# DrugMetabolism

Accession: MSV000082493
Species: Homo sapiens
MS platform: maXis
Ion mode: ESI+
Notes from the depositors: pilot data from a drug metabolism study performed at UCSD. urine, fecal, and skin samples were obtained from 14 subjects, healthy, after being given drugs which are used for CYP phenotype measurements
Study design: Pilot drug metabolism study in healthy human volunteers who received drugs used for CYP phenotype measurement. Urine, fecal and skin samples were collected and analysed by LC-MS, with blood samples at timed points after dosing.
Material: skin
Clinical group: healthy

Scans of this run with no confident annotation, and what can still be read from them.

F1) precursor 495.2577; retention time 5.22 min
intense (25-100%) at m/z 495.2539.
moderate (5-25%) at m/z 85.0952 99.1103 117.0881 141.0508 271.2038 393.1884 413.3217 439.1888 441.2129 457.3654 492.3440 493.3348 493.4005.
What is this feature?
Unknown.

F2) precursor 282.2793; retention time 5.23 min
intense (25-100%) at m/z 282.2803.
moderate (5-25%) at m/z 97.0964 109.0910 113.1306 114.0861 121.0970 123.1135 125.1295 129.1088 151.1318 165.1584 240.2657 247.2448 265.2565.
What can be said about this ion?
Ion formula probably C18H36NO+.

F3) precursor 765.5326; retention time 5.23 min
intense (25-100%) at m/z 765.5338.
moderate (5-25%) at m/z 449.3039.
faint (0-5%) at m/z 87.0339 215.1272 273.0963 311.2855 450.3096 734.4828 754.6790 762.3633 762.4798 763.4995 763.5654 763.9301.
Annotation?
Ion formula probably C38H78NaO13+. Another ion of the same compound would help confirm this.

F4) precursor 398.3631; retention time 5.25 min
intense (25-100%) at m/z 309.2791 [C20H37O2+ (loss of C4H11NO)] 396.3735 398.3631 [C24H48NO3+ (precursor)].
moderate (5-25%) at m/z 310.2850 378.2983.
faint (0-5%) at m/z 81.0634 97.0976 146.1021 173.1331 227.1812 228.1841 242.1914 288.2756 323.3065.
What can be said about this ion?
Ion formula probably C24H48NO3+. This scan alone may not settle the call.

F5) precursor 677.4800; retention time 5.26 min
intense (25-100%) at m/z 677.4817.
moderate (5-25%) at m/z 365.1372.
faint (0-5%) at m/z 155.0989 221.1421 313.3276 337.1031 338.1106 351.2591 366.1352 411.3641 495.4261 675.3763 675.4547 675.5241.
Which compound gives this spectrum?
Ion formula probably C34H70NaO11+. Another ion of the same compound would help confirm this.

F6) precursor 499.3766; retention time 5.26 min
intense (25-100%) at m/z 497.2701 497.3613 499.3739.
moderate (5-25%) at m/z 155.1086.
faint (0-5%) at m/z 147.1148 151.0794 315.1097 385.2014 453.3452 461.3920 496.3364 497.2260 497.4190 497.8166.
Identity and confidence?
Ion formula probably C32H51O4+. This scan alone may not settle the call.

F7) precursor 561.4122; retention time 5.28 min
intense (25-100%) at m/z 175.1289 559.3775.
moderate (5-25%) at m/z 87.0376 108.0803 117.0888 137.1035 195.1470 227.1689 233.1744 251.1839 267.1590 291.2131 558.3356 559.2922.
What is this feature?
Ion formula probably C34H57O6+. This scan alone may not settle the call. Some main peaks are unassigned, so the spectrum may be mixed.

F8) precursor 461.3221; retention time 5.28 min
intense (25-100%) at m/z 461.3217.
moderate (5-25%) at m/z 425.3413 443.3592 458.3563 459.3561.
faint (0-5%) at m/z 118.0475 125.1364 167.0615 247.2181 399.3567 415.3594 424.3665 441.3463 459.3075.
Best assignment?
Ion formula probably C28H45O5+. This scan alone may not settle the call.

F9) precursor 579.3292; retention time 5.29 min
intense (25-100%) at m/z 180.9870 [C4H6O6P+] 234.9985 [C7H8O7P+] 262.9939 319.0579 449.1926 [C20H34O9P+] 505.2545 [C24H42O9P+ (loss of C4H10O)] 579.3292 [C28H52O10P+ (precursor)].
moderate (5-25%) at m/z 237.0499 [C8H14O6P+] 244.9837 [C8H6O7P+] 293.1154 375.1214 393.1312 [C16H26O9P+] 450.1959 523.2657 [C24H44O10P+ (loss of C4H8)].
Identity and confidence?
Ion formula probably C28H52O10P+.

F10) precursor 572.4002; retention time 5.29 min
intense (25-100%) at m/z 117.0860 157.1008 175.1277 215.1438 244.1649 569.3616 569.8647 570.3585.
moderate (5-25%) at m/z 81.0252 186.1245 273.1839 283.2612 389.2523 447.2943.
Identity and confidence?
Low-mass fragments fit 157.1008 C12H13+.

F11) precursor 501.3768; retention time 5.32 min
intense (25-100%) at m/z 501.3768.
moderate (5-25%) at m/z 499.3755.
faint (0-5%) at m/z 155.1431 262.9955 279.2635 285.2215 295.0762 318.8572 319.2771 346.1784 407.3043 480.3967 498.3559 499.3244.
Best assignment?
Ion formula probably C26H54NaO7+. Another ion of the same compound would help confirm this.

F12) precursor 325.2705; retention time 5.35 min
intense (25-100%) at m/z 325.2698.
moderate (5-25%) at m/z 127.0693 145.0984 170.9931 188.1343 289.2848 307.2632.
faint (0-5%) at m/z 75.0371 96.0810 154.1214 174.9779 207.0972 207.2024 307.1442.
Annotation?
Ion formula probably C20H37O3+. This scan alone may not settle the call.

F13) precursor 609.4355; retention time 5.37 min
intense (25-100%) at m/z 393.3499 411.3618 [C29H47O+] 412.3672 429.3714 [C29H49O2+].
moderate (5-25%) at m/z 186.1259 191.0534 [C7H11O6+] 197.1391 249.1458 [C15H21O3+] 394.3531 413.3740 [C29H49O+] 447.3793 [C29H51O3+] 606.3585 606.4161 607.4272.
Annotation?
Ion formula probably C35H61O8+.

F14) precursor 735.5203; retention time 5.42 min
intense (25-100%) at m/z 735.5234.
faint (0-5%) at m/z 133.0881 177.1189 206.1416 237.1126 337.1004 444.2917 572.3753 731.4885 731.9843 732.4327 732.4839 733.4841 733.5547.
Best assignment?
Ion formula probably C37H76NaO12+. Another ion of the same compound would help confirm this.

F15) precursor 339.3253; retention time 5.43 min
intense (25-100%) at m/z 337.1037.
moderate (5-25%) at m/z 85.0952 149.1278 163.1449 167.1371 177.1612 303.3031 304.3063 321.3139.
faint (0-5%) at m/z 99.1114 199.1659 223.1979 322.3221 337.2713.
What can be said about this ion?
Ion formula probably C22H43O2+. Some main peaks are unassigned, so the spectrum may be mixed.

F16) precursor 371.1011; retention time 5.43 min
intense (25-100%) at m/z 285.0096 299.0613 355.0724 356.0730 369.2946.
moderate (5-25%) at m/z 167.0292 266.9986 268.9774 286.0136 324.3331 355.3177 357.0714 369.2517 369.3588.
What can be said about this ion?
Likely siloxane background ion.

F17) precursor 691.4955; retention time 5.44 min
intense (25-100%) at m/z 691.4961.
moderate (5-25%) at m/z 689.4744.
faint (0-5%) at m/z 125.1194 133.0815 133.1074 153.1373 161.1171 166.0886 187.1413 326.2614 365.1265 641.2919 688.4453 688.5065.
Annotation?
Ion formula probably C35H72NaO11+. Another ion of the same compound would help confirm this.

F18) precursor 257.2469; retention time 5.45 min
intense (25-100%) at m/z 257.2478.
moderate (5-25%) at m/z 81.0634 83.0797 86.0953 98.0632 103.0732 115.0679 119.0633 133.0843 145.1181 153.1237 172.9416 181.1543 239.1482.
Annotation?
Not annotated.

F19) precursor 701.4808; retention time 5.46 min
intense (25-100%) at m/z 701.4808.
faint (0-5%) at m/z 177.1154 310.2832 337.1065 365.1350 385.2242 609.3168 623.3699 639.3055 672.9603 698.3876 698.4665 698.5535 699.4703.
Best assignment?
Ion formula probably C36H70NaO11+. This scan alone may not settle the call.

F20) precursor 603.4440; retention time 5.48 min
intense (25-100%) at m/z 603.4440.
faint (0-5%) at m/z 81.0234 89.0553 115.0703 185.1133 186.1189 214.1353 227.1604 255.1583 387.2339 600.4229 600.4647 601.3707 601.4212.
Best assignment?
The ion is C31H64NaO9+. Another ion of the same compound would help confirm this.

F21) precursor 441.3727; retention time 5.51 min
intense (25-100%) at m/z 405.3549 423.3631 [C30H47O+ (loss of H2O)] 424.3626 441.3728 [C30H49O2+ (precursor)].
moderate (5-25%) at m/z 107.0809 121.0971 133.1016 [C10H13+] 177.1608 205.1864 219.1737 [C15H23O+] 235.1659 [C15H23O2+] 313.2502 [C22H33O+] 345.2768 [C23H37O2+ (loss of C7H12)] 425.3648.
Annotation?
The ion is C30H49O2+. This scan alone may not settle the call.
Possible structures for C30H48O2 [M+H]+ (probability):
Ganodermadiol, CC(=CCCC(C)C1CCC2(C)C3=CCC4C(C)(CCC(O)C4(C)C)C3=CCC12C)CO (17%)
something else (83%)

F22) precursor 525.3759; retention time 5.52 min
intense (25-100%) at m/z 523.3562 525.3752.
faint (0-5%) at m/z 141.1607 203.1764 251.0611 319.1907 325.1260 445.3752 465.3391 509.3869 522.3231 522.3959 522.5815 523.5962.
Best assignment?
Ion formula probably C28H54NaO7+. This scan alone may not settle the call.

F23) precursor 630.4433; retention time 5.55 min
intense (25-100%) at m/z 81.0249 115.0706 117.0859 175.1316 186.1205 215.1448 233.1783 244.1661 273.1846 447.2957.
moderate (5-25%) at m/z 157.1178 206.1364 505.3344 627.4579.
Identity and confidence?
Ion formula probably C36H60N3O6+. The call may need more than this one scan.

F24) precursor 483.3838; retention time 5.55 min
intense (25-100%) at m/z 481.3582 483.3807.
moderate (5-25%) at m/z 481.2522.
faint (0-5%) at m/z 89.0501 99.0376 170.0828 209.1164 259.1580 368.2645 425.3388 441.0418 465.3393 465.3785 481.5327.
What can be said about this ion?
Ion formula probably C30H52NaO3+. This scan alone may not settle the call.

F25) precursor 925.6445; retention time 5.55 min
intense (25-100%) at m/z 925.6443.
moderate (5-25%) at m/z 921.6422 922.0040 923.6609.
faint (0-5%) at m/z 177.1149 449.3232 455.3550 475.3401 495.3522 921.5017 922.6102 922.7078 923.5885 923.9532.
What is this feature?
Ion formula probably C46H94NaO16+. Another ion of the same compound would help confirm this.

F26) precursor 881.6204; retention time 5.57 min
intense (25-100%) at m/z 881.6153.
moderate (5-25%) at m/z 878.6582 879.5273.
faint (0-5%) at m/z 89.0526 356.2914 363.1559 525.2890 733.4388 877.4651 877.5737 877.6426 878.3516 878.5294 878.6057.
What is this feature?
Ion formula probably C44H90NaO15+. Another ion of the same compound would help confirm this.

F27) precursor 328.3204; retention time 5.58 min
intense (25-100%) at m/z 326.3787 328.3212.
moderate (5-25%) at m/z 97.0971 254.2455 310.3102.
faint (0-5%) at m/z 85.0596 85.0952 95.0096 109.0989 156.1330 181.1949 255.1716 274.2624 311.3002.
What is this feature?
Ion formula probably C20H42NO2+.

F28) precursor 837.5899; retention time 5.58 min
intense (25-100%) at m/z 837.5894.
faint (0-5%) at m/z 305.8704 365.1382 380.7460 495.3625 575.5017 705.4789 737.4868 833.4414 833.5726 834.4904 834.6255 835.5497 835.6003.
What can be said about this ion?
Ion formula probably C42H86NaO14+. Another ion of the same compound would help confirm this.

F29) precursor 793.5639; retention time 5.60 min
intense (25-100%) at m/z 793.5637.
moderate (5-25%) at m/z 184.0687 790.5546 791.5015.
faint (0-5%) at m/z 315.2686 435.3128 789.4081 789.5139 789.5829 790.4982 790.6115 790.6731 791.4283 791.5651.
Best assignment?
Ion formula probably C44H83NaO8P+. Another ion of the same compound would help confirm this.
